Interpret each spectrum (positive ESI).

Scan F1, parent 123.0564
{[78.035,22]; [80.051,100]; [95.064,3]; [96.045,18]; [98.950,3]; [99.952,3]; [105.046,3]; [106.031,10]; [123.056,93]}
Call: Precursor loses HCN to 96.045, HNCO to 80.051, CH3NO to 78.035. Assigned ions: 96.045 C5H6NO+, 80.051 C5H6N+, 78.035 C5H4N+. [M+H]+ of C6H6N2O, probably Nicotinamide, NC(=O)c1cccnc1. Likely class: Pyridines and derivatives. Elutes at 0.7 min.
Structure candidates for C6H6N2O [M+H]+, most likely first: Nicotinamide, NC(=O)c1cccnc1 89% | something else 11%

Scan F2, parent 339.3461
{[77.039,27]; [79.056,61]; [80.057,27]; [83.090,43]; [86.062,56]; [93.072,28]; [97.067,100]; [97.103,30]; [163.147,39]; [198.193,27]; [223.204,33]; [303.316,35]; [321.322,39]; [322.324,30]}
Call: Not annotated. Elutes at 0.7 min.

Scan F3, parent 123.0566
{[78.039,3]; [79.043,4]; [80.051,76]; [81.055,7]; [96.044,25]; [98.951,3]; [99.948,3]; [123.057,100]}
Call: Precursor loses HNCO to 80.051. Formula candidates: C6H7N2O+ 0.50. The first would be C6H6N2O as [M+H]+. Assuming C6H7N2O+: peaks explained: 96.044 C5H6NO+, 80.051 C5H6N+. Elutes at 0.7 min.

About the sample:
Instrument: maXis
Preparation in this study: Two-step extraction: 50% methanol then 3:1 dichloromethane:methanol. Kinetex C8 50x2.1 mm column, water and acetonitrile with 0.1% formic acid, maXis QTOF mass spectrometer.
Run type: pooled QC
Study: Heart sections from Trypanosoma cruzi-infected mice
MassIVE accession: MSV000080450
